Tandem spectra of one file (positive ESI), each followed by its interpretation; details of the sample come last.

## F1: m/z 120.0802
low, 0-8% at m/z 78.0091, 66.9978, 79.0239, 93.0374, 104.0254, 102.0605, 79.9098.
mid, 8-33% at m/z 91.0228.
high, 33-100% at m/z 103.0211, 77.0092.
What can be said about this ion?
Best ion formula, uncertain: C8H10N+. A better scan would help confirm this. Some main peaks are unassigned, so the spectrum may be mixed. tR 78 s.

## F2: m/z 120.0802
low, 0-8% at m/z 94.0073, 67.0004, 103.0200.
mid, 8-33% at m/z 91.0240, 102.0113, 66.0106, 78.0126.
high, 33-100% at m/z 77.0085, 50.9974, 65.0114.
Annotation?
Best ion formula, uncertain: C8H10N+. A better scan would help confirm this. Some main peaks are unassigned, so the spectrum may be mixed. tR 78 s.

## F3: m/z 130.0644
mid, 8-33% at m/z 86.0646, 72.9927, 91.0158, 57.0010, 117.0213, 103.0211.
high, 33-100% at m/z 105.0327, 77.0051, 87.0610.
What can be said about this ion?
Best ion formula, uncertain: C9H8N+. A better scan would help confirm this. tR 79 s.

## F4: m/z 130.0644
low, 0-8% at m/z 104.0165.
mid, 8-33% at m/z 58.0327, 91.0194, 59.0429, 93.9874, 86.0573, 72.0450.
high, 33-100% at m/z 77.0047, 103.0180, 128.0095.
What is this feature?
Composition C9H8N+; not identified further. A better scan would help confirm this. tR 80 s.

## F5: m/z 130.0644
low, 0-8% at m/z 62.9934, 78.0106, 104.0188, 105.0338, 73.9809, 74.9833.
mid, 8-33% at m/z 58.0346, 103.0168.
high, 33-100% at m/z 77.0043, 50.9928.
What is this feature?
Best ion formula, uncertain: C9H8N+. A better scan would help confirm this. Some main peaks are unassigned, so the spectrum may be mixed. tR 80 s.

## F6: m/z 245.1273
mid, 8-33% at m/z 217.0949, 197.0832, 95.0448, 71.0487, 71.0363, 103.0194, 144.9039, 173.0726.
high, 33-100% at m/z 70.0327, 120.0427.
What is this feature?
Best ion formula, uncertain: C14H17N2O2+. A better scan would help confirm this. tR 80 s.

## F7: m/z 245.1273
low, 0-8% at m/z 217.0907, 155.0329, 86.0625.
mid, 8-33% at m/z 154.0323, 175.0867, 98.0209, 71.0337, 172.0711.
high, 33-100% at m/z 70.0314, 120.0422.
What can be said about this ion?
Best ion formula, uncertain: C14H17N2O2+. A better scan would help confirm this. Some main peaks are unassigned, so the spectrum may be mixed. tR 80 s.

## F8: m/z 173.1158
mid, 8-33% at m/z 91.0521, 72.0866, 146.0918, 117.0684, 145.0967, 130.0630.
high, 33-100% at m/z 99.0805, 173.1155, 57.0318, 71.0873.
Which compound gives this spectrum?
Best ion formula, uncertain: C9H17O3+. Estimated probability 0.64. tR 83 s.
Annotated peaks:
- 57.0318: C3H5O+
- 99.0805: C6H11O+
- 173.1155: C9H17O3+ precursor

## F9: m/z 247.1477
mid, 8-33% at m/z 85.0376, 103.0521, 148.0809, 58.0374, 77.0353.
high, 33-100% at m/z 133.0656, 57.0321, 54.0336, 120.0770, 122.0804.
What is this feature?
Small ions: 57.0321 C3H5O+, 54.0336 C3H4N+. tR 83 s.

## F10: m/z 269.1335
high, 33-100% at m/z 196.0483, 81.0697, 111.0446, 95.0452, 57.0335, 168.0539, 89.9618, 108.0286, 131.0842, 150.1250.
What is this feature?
Small ions: 81.0697 C6H9+, 57.0335 C3H5O+. tR 92 s.

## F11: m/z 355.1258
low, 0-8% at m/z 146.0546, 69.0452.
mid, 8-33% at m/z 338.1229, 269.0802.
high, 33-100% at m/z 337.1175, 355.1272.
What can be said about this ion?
Neutral losses: H2O to 337.1175. Formula candidates: C17H18F3N2O3+ (78% of fragment height). tR 93 s.

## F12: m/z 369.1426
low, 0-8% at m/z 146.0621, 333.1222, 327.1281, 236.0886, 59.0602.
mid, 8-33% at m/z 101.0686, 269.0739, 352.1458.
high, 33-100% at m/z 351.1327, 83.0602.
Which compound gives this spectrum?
Neutral losses: H2O to 351.1327. Small ions: 83.0602 C4H7N2+, 59.0602 C2H7N2+. tR 96 s.

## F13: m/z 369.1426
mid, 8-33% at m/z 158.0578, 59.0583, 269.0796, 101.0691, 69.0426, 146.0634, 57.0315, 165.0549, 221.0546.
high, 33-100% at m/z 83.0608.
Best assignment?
Small ions: 101.0691 C4H9N2O+, 83.0608 C4H7N2+. tR 96 s.

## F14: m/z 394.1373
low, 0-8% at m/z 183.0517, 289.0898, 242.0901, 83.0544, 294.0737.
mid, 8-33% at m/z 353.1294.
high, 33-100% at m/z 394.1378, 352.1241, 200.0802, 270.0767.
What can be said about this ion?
Best ion formula, uncertain: C21H20N3O5+. Estimated probability 0.59. tR 98 s.
Chance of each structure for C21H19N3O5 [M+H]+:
- COc1cc(C2c3cnccc3C(=O)N3C=CN(C(C)=O)CC23)cc2c1OCO2 0.17
- COc1cc(C2c3ncccc3C(=O)N3C=CN(C(C)=O)CC23)cc2c1OCO2 0.14
- COc1cc(C2c3cccnc3C(=O)N3C=CN(C(C)=O)CC23)cc2c1OCO2 0.12
- COc1cc(C2c3ccncc3C(=O)N3C=CN(C(C)=O)CC23)cc2c1OCO2 0.09
- something else 0.48
Annotated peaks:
- 200.0802: C11H10N3O+
- 242.0901: C13H12N3O2+
- 270.0767: C15H12NO4+
- 294.0737: C17H12NO4+
- 394.1378: C21H20N3O5+ precursor

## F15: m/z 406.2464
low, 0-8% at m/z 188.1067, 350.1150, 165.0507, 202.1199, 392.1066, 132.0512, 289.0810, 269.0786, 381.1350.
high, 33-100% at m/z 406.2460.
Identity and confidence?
Best ion formula, uncertain: C25H32N3O2+. A better scan would help confirm this. tR 98 s.

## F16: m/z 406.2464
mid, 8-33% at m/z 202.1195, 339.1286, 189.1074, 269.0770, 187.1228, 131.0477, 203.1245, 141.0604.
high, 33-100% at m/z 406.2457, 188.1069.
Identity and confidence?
[M+H]+ of C25H31N3O2, probably Maytenine, O=C(C=Cc1ccccc1)NCCCCNCCCNC(=O)C=Cc1ccccc1. Estimated probability 0.72. tR 98 s.
Chance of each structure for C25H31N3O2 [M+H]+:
- Maytenine, O=C(C=Cc1ccccc1)NCCCCNCCCNC(=O)C=Cc1ccccc1 0.72
- something else 0.28
Annotated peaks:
- 131.0477: C9H7O+ (piece *C(=O)C=Cc1ccccc1)
- 187.1228: C12H15N2+
- 188.1069: C12H14NO+ (piece *CCCNC(=O)C=Cc1ccccc1)
- 406.2457: C25H32N3O2+ precursor

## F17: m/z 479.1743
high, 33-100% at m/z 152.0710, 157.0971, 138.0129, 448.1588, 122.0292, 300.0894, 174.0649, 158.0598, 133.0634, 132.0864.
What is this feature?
Unknown. tR 100 s.

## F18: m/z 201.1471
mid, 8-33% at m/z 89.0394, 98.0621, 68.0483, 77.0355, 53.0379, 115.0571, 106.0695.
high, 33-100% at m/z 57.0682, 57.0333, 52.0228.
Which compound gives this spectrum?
Best ion formula, uncertain: C11H21O3+. Estimated probability 0.51. tR 101 s.
Annotated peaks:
- 53.0379: C4H5+
- 57.0333: C3H5O+
- 57.0682: C4H9+
- 89.0394: C7H5+

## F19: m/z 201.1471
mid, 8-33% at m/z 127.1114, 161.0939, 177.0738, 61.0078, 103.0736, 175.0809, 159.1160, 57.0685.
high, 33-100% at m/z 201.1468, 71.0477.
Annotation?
Composition C11H21O3+; not identified further. A better scan would help confirm this. Estimated probability 0.97. tR 103 s.
Annotated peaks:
- 57.0685: C4H9+
- 71.0477: C4H7O+
- 103.0736: C5H11O2+
- 127.1114: C8H15O+
- 201.1468: C11H21O3+ precursor

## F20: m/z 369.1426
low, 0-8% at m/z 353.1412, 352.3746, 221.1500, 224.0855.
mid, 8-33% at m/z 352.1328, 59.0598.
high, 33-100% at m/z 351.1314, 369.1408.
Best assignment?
Neutral losses: H2O to 351.1314. Small ions: 59.0598 C2H7N2+. tR 105 s.

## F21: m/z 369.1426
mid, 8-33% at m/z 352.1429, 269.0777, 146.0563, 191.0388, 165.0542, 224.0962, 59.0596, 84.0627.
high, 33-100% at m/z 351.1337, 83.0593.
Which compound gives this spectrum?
Neutral losses: H2O to 351.1337. Small ions: 59.0596 C2H7N2+. tR 105 s.

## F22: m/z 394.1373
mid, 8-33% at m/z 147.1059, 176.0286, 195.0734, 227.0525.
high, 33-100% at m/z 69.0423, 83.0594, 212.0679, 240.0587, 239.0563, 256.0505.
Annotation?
Unassigned. tR 105 s.

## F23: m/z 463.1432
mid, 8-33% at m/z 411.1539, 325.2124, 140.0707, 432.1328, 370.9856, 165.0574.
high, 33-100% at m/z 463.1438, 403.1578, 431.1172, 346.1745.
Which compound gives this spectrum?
Best ion formula, uncertain: C23H24N2NaO7+. Another ion of the same compound would help confirm this. Estimated probability 0.79. tR 108 s.
Annotated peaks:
- 140.0707: C7H10NO2+
- 431.1172: C22H20N2NaO6+
- 463.1438: C23H24N2NaO7+ precursor

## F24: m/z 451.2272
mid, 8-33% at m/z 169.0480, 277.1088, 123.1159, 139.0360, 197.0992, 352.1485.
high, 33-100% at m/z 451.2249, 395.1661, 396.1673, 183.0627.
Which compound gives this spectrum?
Likely formula C22H36O8 ([M+Na]+, ion C22H36NaO8+). Another ion of the same compound would help confirm this. Estimated probability 0.85. tR 110 s.
Annotated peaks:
- 123.1159: C9H15+
- 139.0360: C5H8NaO3+
- 183.0627: C7H12NaO4+
- 395.1661: C18H28NaO8+
- 451.2249: C22H36NaO8+ precursor

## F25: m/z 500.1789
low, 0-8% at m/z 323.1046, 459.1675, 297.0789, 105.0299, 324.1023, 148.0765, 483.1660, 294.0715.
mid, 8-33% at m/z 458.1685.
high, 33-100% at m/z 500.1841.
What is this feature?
Best ion formula, uncertain: C28H26N3O6+. Estimated probability 0.58. tR 111 s.
Chance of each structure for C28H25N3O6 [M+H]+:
- COc1cc(C2c3cnccc3C(=O)N3CC(C(=O)c4ccccc4)N(C(C)=O)CC23)cc2c1OCO2 0.20
- COc1cc(C2c3ncccc3C(=O)N3CC(C(=O)c4ccccc4)N(C(C)=O)CC23)cc2c1OCO2 0.13
- COc1cc(C2c3cccnc3C(=O)N3CC(C(=O)c4ccccc4)N(C(C)=O)CC23)cc2c1OCO2 0.05
- something else 0.62
Annotated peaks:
- 105.0299: C2H5N2O3+
- 148.0765: C9H10NO+
- 294.0715: C12H12N3O6+
- 324.1023: C22H14NO2+
- 458.1685: C26H24N3O5+
- 500.1841: C28H26N3O6+ precursor

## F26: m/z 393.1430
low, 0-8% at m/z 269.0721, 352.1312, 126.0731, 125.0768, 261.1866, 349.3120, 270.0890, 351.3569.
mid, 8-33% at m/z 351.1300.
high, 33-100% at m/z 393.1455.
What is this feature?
Neutral losses: C2H2O to 351.1300. tR 112 s.

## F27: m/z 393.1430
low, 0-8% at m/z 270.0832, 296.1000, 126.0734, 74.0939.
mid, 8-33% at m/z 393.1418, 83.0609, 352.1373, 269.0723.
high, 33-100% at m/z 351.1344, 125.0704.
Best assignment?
Neutral losses: C2H2O to 351.1344. Small ions: 83.0609 C4H7N2+. tR 112 s.

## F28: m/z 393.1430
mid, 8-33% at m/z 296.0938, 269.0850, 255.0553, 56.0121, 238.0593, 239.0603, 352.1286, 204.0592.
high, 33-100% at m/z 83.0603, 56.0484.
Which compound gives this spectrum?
Small ions: 83.0603 C4H7N2+, 56.0484 C3H6N+, 56.0121 C2H2NO+. Formula candidates: C20H20F3N2O3+ (96% of fragment height). tR 113 s.

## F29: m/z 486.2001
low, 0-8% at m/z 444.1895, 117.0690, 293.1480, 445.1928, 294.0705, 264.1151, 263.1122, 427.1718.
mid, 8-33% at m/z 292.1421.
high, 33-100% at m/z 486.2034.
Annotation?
Best ion formula, uncertain: C28H28N3O5+. Estimated probability 0.75. tR 114 s.
Chance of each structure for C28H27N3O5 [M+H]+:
- COc1cc(C2c3cccnc3C(=O)N3CC(Cc4ccccc4)N(C(C)=O)CC23)cc2c1OCO2 0.19
- COc1cc(C2c3cnccc3C(=O)N3CC(Cc4ccccc4)N(C(C)=O)CC23)cc2c1OCO2 0.09
- COc1cc(C2c3ncccc3C(=O)N3CC(Cc4ccccc4)N(C(C)=O)CC23)cc2c1OCO2 0.07
- COc1cc(C2c3ccncc3C(=O)N3CC(Cc4ccccc4)N(C(C)=O)CC23)cc2c1OCO2 0.03
- something else 0.62
Annotated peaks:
- 117.0690: C9H9+
- 292.1421: C18H18N3O+
- 444.1895: C26H26N3O4+
- 486.2034: C28H28N3O5+ precursor

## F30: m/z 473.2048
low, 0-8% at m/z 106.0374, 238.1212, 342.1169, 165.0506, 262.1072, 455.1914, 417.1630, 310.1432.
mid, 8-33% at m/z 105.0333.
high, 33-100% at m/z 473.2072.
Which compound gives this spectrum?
Best ion formula, uncertain: C28H29N2O5+. Estimated probability 0.64. tR 115 s.
Chance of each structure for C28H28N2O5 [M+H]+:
- Chrysosporazine E, CC(=O)N1CC(Cc2cc(O)c3c(c2)OCO3)N(C(=O)c2ccccc2)CC1Cc1ccccc1 0.18
- something else 0.82
Annotated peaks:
- 105.0333: C7H5O+
- 165.0506: C4H9N2O5+
- 238.1212: C16H16NO+
- 262.1072: C14H16NO4+
- 310.1432: C19H20NO3+
- 455.1914: C28H27N2O4+
- 473.2072: C28H29N2O5+ precursor

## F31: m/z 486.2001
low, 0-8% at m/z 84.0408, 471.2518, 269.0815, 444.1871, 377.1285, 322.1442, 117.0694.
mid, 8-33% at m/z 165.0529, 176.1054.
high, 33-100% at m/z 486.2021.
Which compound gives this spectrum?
Best ion formula, uncertain: C28H28N3O5+. A better scan would help confirm this. Estimated probability 0.74. tR 115 s.
Chance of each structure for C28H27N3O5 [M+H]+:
- COc1cc(C2c3cccnc3C(=O)N3CC(Cc4ccccc4)N(C(C)=O)CC23)cc2c1OCO2 0.12
- COc1cc(C2c3cnccc3C(=O)N3CC(Cc4ccccc4)N(C(C)=O)CC23)cc2c1OCO2 0.05
- COc1cc(C2c3ncccc3C(=O)N3CC(Cc4ccccc4)N(C(C)=O)CC23)cc2c1OCO2 0.05
- something else 0.78
Annotated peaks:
- 117.0694: C9H9+
- 176.1054: C11H14NO+
- 269.0815: C16H13O4+
- 322.1442: C20H20NO3+
- 377.1285: C25H17N2O2+
- 444.1871: C26H26N3O4+
- 486.2021: C28H28N3O5+ precursor

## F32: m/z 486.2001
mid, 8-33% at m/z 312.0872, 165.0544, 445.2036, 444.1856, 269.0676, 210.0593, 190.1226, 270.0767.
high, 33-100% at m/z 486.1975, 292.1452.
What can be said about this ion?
Best ion formula, uncertain: C28H28N3O5+. A better scan would help confirm this. Estimated probability 0.74. tR 115 s.
Chance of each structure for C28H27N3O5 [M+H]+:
- COc1cc(C2c3cccnc3C(=O)N3CC(Cc4ccccc4)N(C(C)=O)CC23)cc2c1OCO2 0.12
- COc1cc(C2c3cnccc3C(=O)N3CC(Cc4ccccc4)N(C(C)=O)CC23)cc2c1OCO2 0.05
- COc1cc(C2c3ncccc3C(=O)N3CC(Cc4ccccc4)N(C(C)=O)CC23)cc2c1OCO2 0.05
- something else 0.78
Annotated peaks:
- 165.0544: C9H9O3+
- 190.1226: C12H16NO+
- 270.0767: C15H12NO4+
- 292.1452: C18H18N3O+
- 312.0872: C17H14NO5+
- 486.1975: C28H28N3O5+ precursor

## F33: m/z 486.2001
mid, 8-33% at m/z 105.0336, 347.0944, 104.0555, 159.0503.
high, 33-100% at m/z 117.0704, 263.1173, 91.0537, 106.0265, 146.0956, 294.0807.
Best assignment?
Best ion formula, uncertain: C28H28N3O5+. A better scan would help confirm this. Estimated probability 0.74. tR 115 s.
Chance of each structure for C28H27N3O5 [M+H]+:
- COc1cc(C2c3cccnc3C(=O)N3CC(Cc4ccccc4)N(C(C)=O)CC23)cc2c1OCO2 0.12
- COc1cc(C2c3cnccc3C(=O)N3CC(Cc4ccccc4)N(C(C)=O)CC23)cc2c1OCO2 0.05
- COc1cc(C2c3ncccc3C(=O)N3CC(Cc4ccccc4)N(C(C)=O)CC23)cc2c1OCO2 0.05
- something else 0.78
Annotated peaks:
- 91.0537: C7H7+
- 105.0336: C7H5O+
- 117.0704: C9H9+
- 146.0956: C10H12N+
- 263.1173: C17H15N2O+

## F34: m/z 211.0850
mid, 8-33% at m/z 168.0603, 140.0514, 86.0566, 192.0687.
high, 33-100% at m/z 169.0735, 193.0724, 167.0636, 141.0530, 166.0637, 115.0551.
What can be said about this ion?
Best ion formula, uncertain: C13H11N2O+. Some main peaks are unassigned, so the spectrum may be mixed. tR 117 s.

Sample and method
Source: Antarctic bacteria
MS platform: Agilent QTOF
Preparation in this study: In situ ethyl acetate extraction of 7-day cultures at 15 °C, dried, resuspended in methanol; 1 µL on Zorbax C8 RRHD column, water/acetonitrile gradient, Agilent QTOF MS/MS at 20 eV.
Treatment: sodium nitroprusside (SNP)
Dataset: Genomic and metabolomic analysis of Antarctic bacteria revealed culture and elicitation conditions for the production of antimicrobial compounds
